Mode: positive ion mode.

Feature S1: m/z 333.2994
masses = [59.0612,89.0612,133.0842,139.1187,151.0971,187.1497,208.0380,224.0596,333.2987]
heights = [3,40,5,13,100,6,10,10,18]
C19H41O4+; most likely C19H40O4 as [M+H]+. No structure assigned. This scan alone may not settle the call. (p = 0.80). It comes off at 2.4 min.
Assigned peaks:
151.0971 C6H15O4+
333.2987 precursor
Structure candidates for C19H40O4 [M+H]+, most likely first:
2-[2-(2-tridecoxyethoxy)ethoxy]ethanol, CCCCCCCCCCCCCOCCOCCOCCO, p=0.35
2-[2-[2-(2-pentyloctoxy)ethoxy]ethoxy]ethanol, CCCCCCC(CCCCC)COCCOCCOCCO, p=0.03
2-[2-(2-tridecan-6-yloxyethoxy)ethoxy]ethanol, CCCCCCCC(CCCCC)OCCOCCOCCO, p=0.03
2-[2-(2-tridecan-2-yloxyethoxy)ethoxy]ethanol, CCCCCCCCCCCC(C)OCCOCCOCCO, p=0.03
other, p=0.56

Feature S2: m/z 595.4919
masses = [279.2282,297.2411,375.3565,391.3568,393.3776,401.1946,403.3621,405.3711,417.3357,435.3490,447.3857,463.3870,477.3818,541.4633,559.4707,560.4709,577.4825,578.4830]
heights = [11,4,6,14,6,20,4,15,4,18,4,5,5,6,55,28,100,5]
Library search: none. Formula: undetermined. Neutral losses: H2O to 577.4825, 2 H2O to 559.4707. It comes off at 2.4 min.

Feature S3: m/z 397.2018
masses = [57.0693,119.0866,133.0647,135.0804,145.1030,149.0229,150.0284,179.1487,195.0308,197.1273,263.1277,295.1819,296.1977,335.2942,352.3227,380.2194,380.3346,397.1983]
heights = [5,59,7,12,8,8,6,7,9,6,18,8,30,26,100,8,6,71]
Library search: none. Formula: undetermined. Low-mass fragments fit 145.1030 C11H13+, 119.0866 C9H11+, 57.0693 C4H9+. It comes off at 2.2 min.

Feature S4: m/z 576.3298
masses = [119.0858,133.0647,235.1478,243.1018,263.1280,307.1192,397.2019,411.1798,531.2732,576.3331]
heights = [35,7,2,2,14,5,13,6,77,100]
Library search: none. Formula candidates: C28H51NO9P+ 0.34; C35H46NO6+ 0.12. Neutral losses: C2H7N to 531.2732. Low-mass fragments fit 119.0858 C9H11+. It comes off at 2.2 min.

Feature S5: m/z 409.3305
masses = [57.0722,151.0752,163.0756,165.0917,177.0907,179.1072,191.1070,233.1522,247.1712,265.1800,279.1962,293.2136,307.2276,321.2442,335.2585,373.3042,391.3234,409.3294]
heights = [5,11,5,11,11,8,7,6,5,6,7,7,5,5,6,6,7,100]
Tentative composition C25H45O4+. This scan alone may not settle the call. (p = 0.78). It comes off at 2.0 min.
Assigned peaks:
151.0752 C9H11O2+
163.0756 C10H11O2+
165.0917 C10H13O2+
177.0907 C11H13O2+
179.1072 C11H15O2+
191.1070 C12H15O2+
265.1800 C16H25O3+
279.1962 C17H27O3+
293.2136 C18H29O3+
307.2276 C19H31O3+
321.2442 C20H33O3+ (loss of C5H12O)
335.2585 C21H35O3+ (loss of C4H10O)
391.3234 C25H43O3+ (loss of H2O)
409.3294 precursor

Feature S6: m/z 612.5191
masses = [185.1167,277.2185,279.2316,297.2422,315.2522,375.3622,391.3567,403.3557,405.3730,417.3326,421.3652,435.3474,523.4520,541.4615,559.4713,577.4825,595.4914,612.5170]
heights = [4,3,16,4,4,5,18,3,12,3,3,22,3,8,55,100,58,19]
C36H70NO6+; most likely C36H66O6 as [M+NH4]+. No structure assigned. (p = 0.86). It comes off at 2.4 min.
Assigned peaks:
279.2316 C18H31O2+
375.3622 C26H47O+
391.3567 C26H47O2+
405.3730 C27H49O2+
541.4615 C36H61O3+ (loss of H9NO3)
559.4713 C36H63O4+ (loss of 2 H2O + NH3)
577.4825 C36H65O5+ (loss of H2O + NH3)
595.4914 C36H67O6+ (loss of NH3)
612.5170 precursor

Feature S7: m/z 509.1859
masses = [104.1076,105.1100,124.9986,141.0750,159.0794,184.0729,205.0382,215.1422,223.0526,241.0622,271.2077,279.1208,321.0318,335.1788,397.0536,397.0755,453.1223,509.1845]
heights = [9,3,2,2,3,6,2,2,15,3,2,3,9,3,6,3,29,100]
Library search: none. Formula: undetermined. Neutral losses: C4H8 to 453.1223. Low-mass fragments fit 104.1076 C5H14NO+. It comes off at 2.2 min.

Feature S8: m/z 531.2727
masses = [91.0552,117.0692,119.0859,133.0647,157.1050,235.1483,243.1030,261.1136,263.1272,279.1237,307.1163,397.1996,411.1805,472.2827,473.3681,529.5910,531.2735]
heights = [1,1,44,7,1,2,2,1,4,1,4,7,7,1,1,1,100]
Tentative composition C33H39O6+. Another ion of the same compound would help confirm this. (p = 0.60). It comes off at 2.3 min.
Assigned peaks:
119.0859 C9H11+
133.0647 C9H9O+
235.1483 C18H19+
243.1030 C15H15O3+
263.1272 C15H19O4+
307.1163 C16H19O6+
411.1805 C24H27O6+
531.2735 precursor

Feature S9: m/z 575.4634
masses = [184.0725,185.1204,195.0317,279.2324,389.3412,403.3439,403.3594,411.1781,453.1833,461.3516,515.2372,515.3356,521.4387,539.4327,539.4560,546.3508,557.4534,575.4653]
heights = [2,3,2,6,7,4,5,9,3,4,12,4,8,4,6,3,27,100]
Tentative composition C36H63O5+. This scan alone may not settle the call. It comes off at 2.4 min.

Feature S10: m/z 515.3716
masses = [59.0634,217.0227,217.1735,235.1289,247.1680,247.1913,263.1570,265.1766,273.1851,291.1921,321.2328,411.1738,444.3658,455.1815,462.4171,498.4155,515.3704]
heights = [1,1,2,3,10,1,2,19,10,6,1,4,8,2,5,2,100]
Tentative composition C30H52NaO5+. This scan alone may not settle the call. (p = 0.73). It comes off at 2.4 min.
Assigned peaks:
247.1680 C14H24NaO2+
247.1913 C13H27O4+
265.1766 C14H26NaO3+
291.1921 C16H28NaO3+
515.3704 precursor

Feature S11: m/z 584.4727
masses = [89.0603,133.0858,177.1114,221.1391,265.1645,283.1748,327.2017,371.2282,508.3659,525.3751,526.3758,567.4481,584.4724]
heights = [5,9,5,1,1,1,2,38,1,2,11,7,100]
Tentatively CCCCCCCCCCCCCCOCCOCCOCCOCCOCCOCCOCCOCCO or a related isomer (C30H62O9, [M+NH4]+). (p = 0.51). It comes off at 2.5 min.
Assigned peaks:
89.0603 C4H9O2+
133.0858 C6H13O3+
177.1114 C8H17O4+
327.2017 C14H31O8+
371.2282 C16H35O9+
567.4481 C30H63O9+ (loss of NH3)
584.4724 precursor
Structure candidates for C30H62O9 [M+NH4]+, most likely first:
CCCCCCCCCCCCCCOCCOCCOCCOCCOCCOCCOCCOCCO, p=0.39
CCCCCCCCCCCCC(C)OCCOCCOCCOCCOCCOCCOCCOCCO (in silico), p=0.05
other, p=0.56

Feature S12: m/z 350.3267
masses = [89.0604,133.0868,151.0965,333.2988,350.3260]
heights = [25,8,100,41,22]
Tentatively 2-[2-(2-tridecoxyethoxy)ethoxy]ethanol, CCCCCCCCCCCCCOCCOCCOCCO or a related isomer (C19H40O4, [M+NH4]+). Class: Organooxygen compounds. (p = 0.51). It comes off at 2.4 min.
Assigned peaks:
151.0965 C6H15O4+
333.2988 C19H41O4+ (loss of NH3)
350.3260 precursor
Structure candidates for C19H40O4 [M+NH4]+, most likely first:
2-[2-(2-tridecoxyethoxy)ethoxy]ethanol, CCCCCCCCCCCCCOCCOCCOCCO, p=0.51
other, p=0.49

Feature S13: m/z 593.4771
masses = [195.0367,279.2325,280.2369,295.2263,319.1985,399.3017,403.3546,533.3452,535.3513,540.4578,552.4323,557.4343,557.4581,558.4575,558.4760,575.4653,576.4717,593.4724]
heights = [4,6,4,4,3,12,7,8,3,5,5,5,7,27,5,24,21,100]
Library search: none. Formula: undetermined. Neutral losses: H2O to 575.4653, 2 H2O to 557.4581. It comes off at 2.4 min.

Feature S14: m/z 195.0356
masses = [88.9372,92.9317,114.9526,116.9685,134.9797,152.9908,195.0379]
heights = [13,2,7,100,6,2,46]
Likely inorganic or metal-containing ion. (p = 0.80). It comes off at 2.0 min.

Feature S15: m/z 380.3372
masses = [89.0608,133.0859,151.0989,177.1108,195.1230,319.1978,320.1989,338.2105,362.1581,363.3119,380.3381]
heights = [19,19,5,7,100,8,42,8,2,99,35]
[M+NH4]+ of C20H42O5; probably 3,6,9,12-Tetraoxatetracosan-1-ol, CCCCCCCCCCCCOCCOCCOCCOCCO or a near isomer. (p = 0.76). It comes off at 1.9 min.
Assigned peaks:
195.1230 C8H19O5+
363.3119 C20H43O5+ (loss of NH3)
380.3381 precursor
Structure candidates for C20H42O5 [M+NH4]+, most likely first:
3,6,9,12-Tetraoxatetracosan-1-ol, CCCCCCCCCCCCOCCOCCOCCOCCO, p=0.76
2-[2-[2-[2-(3-methylundecoxy)ethoxy]ethoxy]ethoxy]ethanol, CCCCCCCCC(C)CCOCCOCCOCCOCCO, p=0.04
other, p=0.20

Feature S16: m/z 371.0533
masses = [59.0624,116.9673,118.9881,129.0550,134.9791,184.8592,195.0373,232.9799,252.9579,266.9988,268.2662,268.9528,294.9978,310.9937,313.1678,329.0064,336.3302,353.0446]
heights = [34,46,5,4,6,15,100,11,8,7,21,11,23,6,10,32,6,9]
Likely metal adduct ion. (p = 0.78). It comes off at 2.4 min.

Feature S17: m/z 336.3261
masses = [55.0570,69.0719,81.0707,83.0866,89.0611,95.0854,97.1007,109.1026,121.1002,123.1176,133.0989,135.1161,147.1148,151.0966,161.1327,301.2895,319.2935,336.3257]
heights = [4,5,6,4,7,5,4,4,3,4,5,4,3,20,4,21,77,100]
Tentative composition C22H42NO+. It comes off at 2.0 min.

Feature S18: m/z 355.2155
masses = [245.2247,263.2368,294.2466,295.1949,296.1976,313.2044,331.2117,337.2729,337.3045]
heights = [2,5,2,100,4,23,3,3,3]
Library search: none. Formula: undetermined. Neutral losses: C2H2O to 313.2044, C2H4O2 to 295.1949. It comes off at 2.4 min.

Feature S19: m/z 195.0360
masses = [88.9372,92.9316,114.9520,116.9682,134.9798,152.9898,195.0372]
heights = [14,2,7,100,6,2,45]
Likely inorganic or metal-containing ion. (p = 0.80). It comes off at 2.4 min.

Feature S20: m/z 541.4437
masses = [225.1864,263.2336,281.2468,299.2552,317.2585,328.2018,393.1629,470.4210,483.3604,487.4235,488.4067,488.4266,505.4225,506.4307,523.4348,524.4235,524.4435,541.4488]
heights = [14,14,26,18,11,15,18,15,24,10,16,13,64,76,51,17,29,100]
Tentative composition C32H61O6+. This scan alone may not settle the call. It comes off at 2.0 min.

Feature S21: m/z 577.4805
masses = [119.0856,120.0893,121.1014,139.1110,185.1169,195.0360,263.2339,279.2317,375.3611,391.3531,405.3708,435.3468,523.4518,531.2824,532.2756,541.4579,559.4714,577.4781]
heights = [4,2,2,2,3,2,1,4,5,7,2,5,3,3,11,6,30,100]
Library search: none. Formula: undetermined. Neutral losses: H2O to 559.4714, 3 H2O to 523.4518. Low-mass fragments fit 121.1014 C9H13+, 119.0856 C9H11+. It comes off at 2.4 min.

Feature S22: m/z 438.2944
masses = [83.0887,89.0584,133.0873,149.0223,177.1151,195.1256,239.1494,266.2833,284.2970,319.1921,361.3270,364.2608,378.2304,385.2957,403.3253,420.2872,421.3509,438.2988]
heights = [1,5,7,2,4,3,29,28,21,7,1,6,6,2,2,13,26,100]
Tentative composition C21H45NO6P+. (p = 0.53). It comes off at 2.1 min.
Assigned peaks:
266.2833 C18H36N+
284.2970 C18H38NO+
364.2608 C18H39NO4P+ (loss of C3H6O2)
420.2872 C21H43NO5P+ (loss of H2O)
438.2988 precursor

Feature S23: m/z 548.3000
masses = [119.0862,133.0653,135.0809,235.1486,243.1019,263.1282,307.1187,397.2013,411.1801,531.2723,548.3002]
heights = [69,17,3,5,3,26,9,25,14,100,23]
C33H42NO6+; most likely C33H38O6 as [M+NH4]+. No structure assigned. (p = 0.90). It comes off at 2.2 min.
Assigned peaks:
119.0862 C9H11+
133.0653 C9H9O+
235.1486 C18H19+
263.1282 C15H19O4+
307.1187 C16H19O6+
397.2013 C24H29O5+
411.1801 C24H27O6+
531.2723 C33H39O6+ (loss of NH3)
548.3002 precursor

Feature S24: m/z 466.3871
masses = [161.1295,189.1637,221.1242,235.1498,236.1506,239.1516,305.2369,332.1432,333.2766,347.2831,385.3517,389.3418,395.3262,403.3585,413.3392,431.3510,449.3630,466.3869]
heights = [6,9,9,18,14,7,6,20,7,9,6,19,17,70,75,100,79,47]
Tentative composition C28H52NO4+. (p = 0.76). It comes off at 2.4 min.
Assigned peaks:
189.1637 C14H21+
235.1498 C18H19+
389.3418 C26H45O2+ (loss of C2H7NO2)
403.3585 C27H47O2+ (loss of CH5NO2)
431.3510 C28H47O3+ (loss of H2O + NH3)
449.3630 C28H49O4+ (loss of NH3)
466.3869 precursor
Structure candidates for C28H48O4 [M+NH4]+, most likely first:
CC(C)CCCC(C)C1CCC2C(CC(=O)O)C(C3(C)CCC(O)CC3=O)CCC2(C)C1, p=0.14
CC=CCC1C(CC)C=CC(CCCCCCCC(=O)O)C1CCCCCCCC(=O)O, p=0.03
other, p=0.83

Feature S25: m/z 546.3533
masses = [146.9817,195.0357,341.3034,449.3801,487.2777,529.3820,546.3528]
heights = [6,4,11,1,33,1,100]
Likely the lipid LPC 18:0 (C26H54NO7P, [M+Na]+). (p = 0.74). It comes off at 2.4 min.
Assigned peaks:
146.9817 C2H5NaO4P+
341.3034 C21H41O3+
487.2777 C23H45NaO7P+ (loss of C3H9N)
546.3528 precursor

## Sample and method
Sample origin: Homo sapiens
Sample: clinical group: bipolar disorder; method: positive mode QTOF; material: fasted plasma
Data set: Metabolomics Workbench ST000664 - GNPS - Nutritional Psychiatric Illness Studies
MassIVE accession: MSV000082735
